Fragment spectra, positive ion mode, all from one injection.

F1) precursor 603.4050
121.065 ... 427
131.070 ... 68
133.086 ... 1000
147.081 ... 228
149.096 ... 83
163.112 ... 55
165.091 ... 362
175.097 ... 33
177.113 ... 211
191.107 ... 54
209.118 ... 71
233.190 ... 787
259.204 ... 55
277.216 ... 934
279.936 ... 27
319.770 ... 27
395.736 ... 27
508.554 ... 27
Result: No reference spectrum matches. Ranked ion formulas (unconfirmed): C39H55O5+ 0.73. If right, neutral C39H54O5, [M+H]+. Assuming C39H55O5+: fragment formulas: 277.216 C18H29O2+, 233.190 C16H25O+, 209.118 C12H17O3+, 191.107 C12H15O2+, 165.091 C10H13O2+, 163.112 C11H15O+, 149.096 C10H13O+, 147.081 C10H11O+, 131.070 C6H11O3+, 121.065 C8H9O+. RT 346 s.

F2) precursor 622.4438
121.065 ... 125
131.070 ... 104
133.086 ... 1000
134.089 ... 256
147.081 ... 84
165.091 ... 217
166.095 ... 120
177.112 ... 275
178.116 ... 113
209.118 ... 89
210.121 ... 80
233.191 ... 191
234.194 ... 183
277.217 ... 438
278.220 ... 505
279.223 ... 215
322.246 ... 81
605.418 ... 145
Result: C32H62NO10+; most likely C32H58O10 as [M+NH4]+. No structure assigned. What was isolated is the M+2 isotope of that ion. Estimated probability 0.80. RT 348 s.

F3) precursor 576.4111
121.065 ... 252 (C8H9O+)
131.071 ... 56 (C6H11O3+)
133.086 ... 1000 (C6H13O3+)
147.081 ... 141 (C10H11O+)
149.096 ... 49 (C10H13O+)
165.091 ... 402 (C10H13O2+)
167.107 ... 38
177.113 ... 295 (C8H17O4+)
191.107 ... 58 (C12H15O2+)
209.118 ... 171 (C12H17O3+)
211.133 ... 35
221.139 ... 54 (C10H21O5+)
233.190 ... 501 (C16H25O+)
259.206 ... 73 (C18H27O+)
277.217 ... 982 (C18H29O2+)
321.243 ... 110
447.260 ... 144 (C22H39O9+)
559.385 ... 97 (C30H55O9+ (NH3 lost))
Result: [M+NH4]+ of C30H54O9; best candidate, uncertain: Anapoe-X-114, CC(C)(C)CC(C)(C)c1ccc(OCCOCCOCCOCCOCCOCCOCCOCCO)cc1. Likely class: Benzene and substituted derivatives. Estimated probability 0.61. RT 350 s.
Structure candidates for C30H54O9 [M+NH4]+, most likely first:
- Anapoe-X-114, CC(C)(C)CC(C)(C)c1ccc(OCCOCCOCCOCCOCCOCCOCCOCCO)cc1 (0.61)
- not listed (0.39)

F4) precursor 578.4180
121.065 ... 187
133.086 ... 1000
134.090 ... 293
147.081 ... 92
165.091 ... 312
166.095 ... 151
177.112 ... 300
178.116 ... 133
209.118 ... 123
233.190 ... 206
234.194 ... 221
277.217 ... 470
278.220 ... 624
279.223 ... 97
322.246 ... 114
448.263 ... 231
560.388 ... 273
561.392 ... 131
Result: C30H58NO9+; most likely C30H54O9 as [M+NH4]+. No structure assigned. What was isolated is the M+2 isotope of that ion. Estimated probability 0.77. RT 353 s.

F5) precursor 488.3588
121.065 ... 457 (C8H9O+)
133.086 ... 1000
147.081 ... 120 (C10H11O+)
165.091 ... 740 (C10H13O2+)
177.112 ... 281
209.118 ... 321 (C12H17O3+)
233.190 ... 413 (C16H25O+)
271.155 ... 121 (C14H23O5+)
277.217 ... 786
315.181 ... 88 (C16H27O6+)
319.110 ... 48
320.114 ... 75
321.243 ... 88
359.207 ... 836 (C18H31O7+)
375.173 ... 211
376.176 ... 546
432.239 ... 75
471.332 ... 181 (C26H47O7+ (NH3 lost))
Result: [M+NH4]+ of C26H46O7, probably CC(C)(C)CC(C)(C)c1ccc(OCCOCCOCCOCCOCCOCCO)cc1. Likely class: Benzene and substituted derivatives. Estimated probability 0.72. RT 365 s.
Structure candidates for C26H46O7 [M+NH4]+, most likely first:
- CC(C)(C)CC(C)(C)c1ccc(OCCOCCOCCOCCOCCOCCO)cc1 (0.72)
- not listed (0.28)

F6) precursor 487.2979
319.110 ... 114 (C17H20O4P+)
375.173 ... 1000 (C21H28O4P+)
431.236 ... 243 (C25H36O4P+ (C4H8 lost))
487.298 ... 24 (C29H44O4P+ (precursor))
Result: [M+H]+ of C29H43O4P; best candidate, uncertain: CC(C)(C)c1cc2c(c(C(C)(C)C)c1)OP(=O)(O)Oc1c(cc(C(C)(C)C)cc1C(C)(C)C)C2. Likely class: Organic phosphoric acids and derivatives. Estimated probability 0.52. RT 365 s.
Structure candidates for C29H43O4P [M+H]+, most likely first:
- CC(C)(C)c1cc2c(c(C(C)(C)C)c1)OP(=O)(O)Oc1c(cc(C(C)(C)C)cc1C(C)(C)C)C2 (0.52)
- CC(C)(C)c1ccc2c(C(C)(C)C)c1Cc1c(C(C)(C)C)ccc(c1C(C)(C)C)OP(=O)(O)O2 (0.04)
- COP1(=O)Oc2c(cc(C(C)(C)C)cc2C(C)(C)C)-c2cc(C(C)(C)C)cc(C(C)(C)C)c2O1 (0.04)
- CC(C)(C)c1cc2c(c(C(C)(C)C)c1)Cc1c(cc(C(C)(C)C)cc1C(C)(C)C)OP(=O)(O)O2 (0.04)
- not listed (0.36)

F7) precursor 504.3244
319.110 ... 74 (C17H20O4P+)
375.173 ... 1000 (C21H28O4P+)
431.236 ... 574 (C25H36O4P+ (C4H11N lost))
487.298 ... 140 (C29H44O4P+ (NH3 lost))
Result: Tentative composition C29H47NO4P+. Estimated probability 0.59. RT 366 s.
Structure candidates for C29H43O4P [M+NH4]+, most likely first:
- CC(C)(C)c1cc2c(c(C(C)(C)C)c1)OP(=O)(O)Oc1c(cc(C(C)(C)C)cc1C(C)(C)C)C2 (0.47)
- not listed (0.53)

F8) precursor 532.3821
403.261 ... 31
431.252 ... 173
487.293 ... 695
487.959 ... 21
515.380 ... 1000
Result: Ion formula C28H54NO8+; adduct and structure open. A better scan would help confirm this. RT 368 s.

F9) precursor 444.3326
121.065 ... 365 (C8H9O+)
133.086 ... 539
147.081 ... 69 (C10H11O+)
165.091 ... 506 (C10H13O2+)
177.112 ... 99
209.118 ... 242 (C12H17O3+)
227.128 ... 76 (C12H19O4+)
233.190 ... 179 (C16H25O+)
271.154 ... 62 (C14H23O5+)
277.217 ... 317
315.181 ... 1000 (C16H27O6+)
321.243 ... 28
427.306 ... 110 (C24H43O6+ (NH3 lost))
Result: [M+NH4]+ of C24H42O6, probably CC(C)(C)CC(C)(C)c1ccc(OCCOCCOCCOCCOCCO)cc1. Likely class: Benzene and substituted derivatives. Estimated probability 0.71. RT 370 s.
Structure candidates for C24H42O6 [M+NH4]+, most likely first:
- CC(C)(C)CC(C)(C)c1ccc(OCCOCCOCCOCCOCCO)cc1 (0.71)
- CCCCCC(C)(C)c1ccc(OCCOCCOCCOCCOCCO)cc1 (0.04)
- not listed (0.25)

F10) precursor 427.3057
93.070 ... 34
121.065 ... 1000 (C8H9O+)
133.086 ... 812
147.081 ... 185 (C10H11O+)
149.096 ... 42 (C10H13O+)
163.112 ... 22
165.091 ... 906 (C10H13O2+)
177.112 ... 122
185.117 ... 27
209.117 ... 306 (C12H17O3+)
227.128 ... 72 (C12H19O4+)
233.190 ... 458 (C16H25O+)
271.154 ... 73 (C14H23O5+)
277.216 ... 481 (C18H29O2+)
315.181 ... 455 (C16H27O6+)
Result: [M+H]+ of C24H42O6; best candidate, uncertain: CC(C)(C)CC(C)(C)c1ccc(OCCOCCOCCOCCOCCO)cc1. Likely class: Benzene and substituted derivatives. Estimated probability 0.69. RT 372 s.
Structure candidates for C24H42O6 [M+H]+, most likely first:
- CC(C)(C)CC(C)(C)c1ccc(OCCOCCOCCOCCOCCO)cc1 (0.69)
- CCCCCC(C)(C)c1ccc(OCCOCCOCCOCCOCCO)cc1 (0.04)
- not listed (0.27)

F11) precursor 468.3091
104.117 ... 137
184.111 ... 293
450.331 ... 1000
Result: Tentative composition C22H47NO7P+. Some main peaks are unassigned, so the spectrum may be mixed. RT 375 s.

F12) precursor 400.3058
121.065 ... 275 (C8H9O+)
133.086 ... 244
143.011 ... 60
147.081 ... 44 (C10H11O+)
165.091 ... 380 (C10H13O2+)
177.113 ... 59
183.101 ... 56
199.073 ... 260
200.077 ... 111
209.117 ... 131 (C12H17O3+)
217.150 ... 29
233.192 ... 43
253.152 ... 29
271.154 ... 1000 (C14H23O5+)
277.217 ... 82
299.159 ... 54
300.167 ... 44
311.293 ... 65
Result: [M+NH4]+ of C22H38O5; best candidate, uncertain: Triton X-45(n=4), CC(C)(C)CC(C)(C)c1ccc(OCCOCCOCCOCCO)cc1. Likely class: Benzene and substituted derivatives. Estimated probability 0.69. RT 375 s.
Structure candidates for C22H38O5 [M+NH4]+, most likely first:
- Triton X-45(n=4), CC(C)(C)CC(C)(C)c1ccc(OCCOCCOCCOCCO)cc1 (0.69)
- not listed (0.31)

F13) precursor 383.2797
93.070 ... 40
121.065 ... 1000 (C8H9O+)
133.086 ... 448
147.081 ... 115 (C10H11O+)
149.096 ... 23
165.091 ... 931 (C10H13O2+)
177.112 ... 84
183.102 ... 83 (C10H15O3+)
209.118 ... 256 (C12H17O3+)
227.128 ... 68 (C12H19O4+)
233.190 ... 176 (C16H25O+)
271.154 ... 873 (C14H23O5+)
277.217 ... 181 (C18H29O2+)
Result: [M+H]+ of C22H38O5, probably Triton X-45(n=4), CC(C)(C)CC(C)(C)c1ccc(OCCOCCOCCOCCO)cc1. Likely class: Benzene and substituted derivatives. Estimated probability 0.75. RT 377 s.
Structure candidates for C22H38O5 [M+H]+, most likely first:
- Triton X-45(n=4), CC(C)(C)CC(C)(C)c1ccc(OCCOCCOCCOCCO)cc1 (0.75)
- not listed (0.25)

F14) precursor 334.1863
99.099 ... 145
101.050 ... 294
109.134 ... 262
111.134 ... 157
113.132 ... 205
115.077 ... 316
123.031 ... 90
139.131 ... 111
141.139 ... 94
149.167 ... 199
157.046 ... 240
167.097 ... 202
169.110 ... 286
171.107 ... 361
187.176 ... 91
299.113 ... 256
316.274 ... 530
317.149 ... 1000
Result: Ion formula C15H28NO7+; adduct and structure open. A better scan would help confirm this. Some main peaks are unassigned, so the spectrum may be mixed. RT 383 s.

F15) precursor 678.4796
121.065 ... 118 (C8H9O+)
131.071 ... 96 (C6H11O3+)
133.086 ... 1000 (C6H13O3+)
147.081 ... 97 (C10H11O+)
149.024 ... 54 (C8H5O3+)
149.096 ... 55 (C10H13O+)
165.091 ... 196 (C10H13O2+)
175.097 ... 56 (C8H15O4+)
177.113 ... 312 (C8H17O4+)
191.107 ... 66 (C12H15O2+)
209.118 ... 94 (C12H17O3+)
211.133 ... 43 (C12H19O3+)
221.139 ... 58 (C10H21O5+)
247.206 ... 412 (C17H27O+)
273.222 ... 98 (C19H29O+)
291.232 ... 813 (C19H31O2+)
335.259 ... 94 (C21H35O3+)
661.454 ... 62 (C35H65O11+ (NH3 lost))
Result: Tentatively CCCCCCCCCc1ccc(OCCOCCOCCOCCOCCOCCOCCOCCOCCOCCO)cc1 or a related isomer (C35H64O11, [M+NH4]+). Likely class: Phenol ethers. Estimated probability 0.53. RT 387 s.
Structure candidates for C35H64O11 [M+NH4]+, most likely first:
- CCCCCCCCCc1ccc(OCCOCCOCCOCCOCCOCCOCCOCCOCCOCCO)cc1 (0.34)
- CC(C)CC(C)CC(C)c1ccc(OCCOCCOCCOCCOCCOCCOCCOCCOCCOCCO)cc1 (0.06)
- CCC(C)CCC(CC)c1ccc(OCCOCCOCCOCCOCCOCCOCCOCCOCCOCCO)cc1 (0.06)
- CCCCCCC(C)(C)c1ccc(OCCOCCOCCOCCOCCOCCOCCOCCOCCOCCO)cc1 (0.04)
- CC(C)CCCCCCc1ccc(OCCOCCOCCOCCOCCOCCOCCOCCOCCOCCO)cc1 (0.03)
- not listed (0.47)

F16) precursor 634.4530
121.065 ... 130 (C8H9O+)
131.071 ... 81 (C6H11O3+)
133.086 ... 1000 (C6H13O3+)
147.081 ... 88 (C10H11O+)
165.091 ... 232 (C10H13O2+)
175.097 ... 52 (C8H15O4+)
177.112 ... 336 (C8H17O4+)
191.107 ... 62 (C12H15O2+)
209.117 ... 127 (C12H17O3+)
211.133 ... 44 (C12H19O3+)
221.139 ... 62 (C10H21O5+)
247.206 ... 353 (C17H27O+)
273.222 ... 76 (C19H29O+)
291.232 ... 801 (C19H31O2+)
335.259 ... 110 (C21H35O3+)
491.286 ... 79 (C24H43O10+)
617.428 ... 120 (C33H61O10+ (NH3 lost))
634.458 ... 68 (C33H64NO10+ (precursor))
Result: [M+NH4]+ of C33H60O10; best candidate, uncertain: Nonoxynol-9, CCCCCCCCCc1ccc(OCCOCCOCCOCCOCCOCCOCCOCCOCCO)cc1. Likely class: Phenol ethers. Estimated probability 0.52. RT 393 s.
Structure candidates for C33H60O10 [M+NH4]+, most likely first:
- Nonoxynol-9, CCCCCCCCCc1ccc(OCCOCCOCCOCCOCCOCCOCCOCCOCCO)cc1 (0.52)
- CCC(C)CCC(CC)c1ccc(OCCOCCOCCOCCOCCOCCOCCOCCOCCO)cc1 (0.07)
- CCC(C)CC(C)(CC)c1ccc(OCCOCCOCCOCCOCCOCCOCCOCCOCCO)cc1 (0.06)
- CCCCCCC(C)(C)c1ccc(OCCOCCOCCOCCOCCOCCOCCOCCOCCO)cc1 (0.05)
- not listed (0.30)

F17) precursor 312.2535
95.049 ... 51 (C6H7O+)
110.105 ... 62
116.889 ... 40
121.065 ... 471 (C8H9O+)
123.117 ... 53 (C9H15+)
165.091 ... 248 (C10H13O2+)
183.102 ... 1000 (C10H15O3+)
250.137 ... 49
253.190 ... 50
312.254 ... 118 (C18H34NO3+ (precursor))
Result: [M+NH4]+ of C18H30O3, probably NP-40, CC(C)(C)CC(C)(C)c1ccc(OCCOCCO)cc1. Estimated probability 0.75. RT 395 s.
Structure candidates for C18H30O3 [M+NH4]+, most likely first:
- NP-40, CC(C)(C)CC(C)(C)c1ccc(OCCOCCO)cc1 (0.75)
- not listed (0.25)

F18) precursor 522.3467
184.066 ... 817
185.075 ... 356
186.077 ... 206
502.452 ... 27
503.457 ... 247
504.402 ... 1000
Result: Tentative composition C26H51NO7P+. What was isolated is the M+2 isotope of that ion. RT 398 s.

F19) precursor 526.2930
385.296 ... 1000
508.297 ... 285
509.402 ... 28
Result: Tentative composition C30H36N7O2+. A better scan would help confirm this. Some main peaks are unassigned, so the spectrum may be mixed. RT 400 s.

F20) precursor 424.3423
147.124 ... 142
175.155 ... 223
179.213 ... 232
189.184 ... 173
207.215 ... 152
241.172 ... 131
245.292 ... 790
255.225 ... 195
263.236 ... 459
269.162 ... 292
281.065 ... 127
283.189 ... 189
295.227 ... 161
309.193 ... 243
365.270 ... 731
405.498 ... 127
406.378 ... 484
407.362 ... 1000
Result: Tentative composition C25H46NO4+. RT 400 s.

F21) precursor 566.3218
104.107 ... 377 (C5H14NO+)
146.982 ... 52 (C2H5NaO4P+)
383.256 ... 23
507.249 ... 1000 (C25H41NaO7P+ (C3H9N lost))
566.323 ... 158 (C28H50NNaO7P+ (precursor))
Result: Probably LPC 20:4, C28H50NO7P, as [M+Na]+. Estimated probability 0.89. RT 402 s.

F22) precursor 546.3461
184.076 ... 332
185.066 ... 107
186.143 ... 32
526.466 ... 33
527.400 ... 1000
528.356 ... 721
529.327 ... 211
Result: Tentative composition C28H51NO7P+. What was isolated is the M+2 isotope of that ion. RT 406 s.

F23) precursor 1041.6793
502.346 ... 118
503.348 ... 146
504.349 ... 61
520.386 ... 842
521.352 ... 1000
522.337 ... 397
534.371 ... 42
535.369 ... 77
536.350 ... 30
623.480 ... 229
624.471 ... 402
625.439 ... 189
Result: Tentative composition C52H101N2O14P2+. What was isolated is the M+2 isotope of that ion. RT 414 s.

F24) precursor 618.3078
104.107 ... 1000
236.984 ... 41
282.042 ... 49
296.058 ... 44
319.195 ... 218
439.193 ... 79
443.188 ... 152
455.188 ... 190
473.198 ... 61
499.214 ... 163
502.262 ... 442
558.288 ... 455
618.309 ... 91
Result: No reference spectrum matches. Formula: undetermined. Precursor loses C2H4O2 to 558.288. Low-mass fragments fit 104.107 C5H14NO+. RT 417 s.

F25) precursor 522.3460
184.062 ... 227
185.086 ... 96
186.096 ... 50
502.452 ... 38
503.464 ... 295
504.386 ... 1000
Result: Tentative composition C26H51NO7P+. What was isolated is the M+2 isotope of that ion. RT 419 s.

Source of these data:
Mass spectrometer: LTQ Velos ETD
Method: LC-MS/MS lipidomics positive mode
Run type: pooled QC
Study: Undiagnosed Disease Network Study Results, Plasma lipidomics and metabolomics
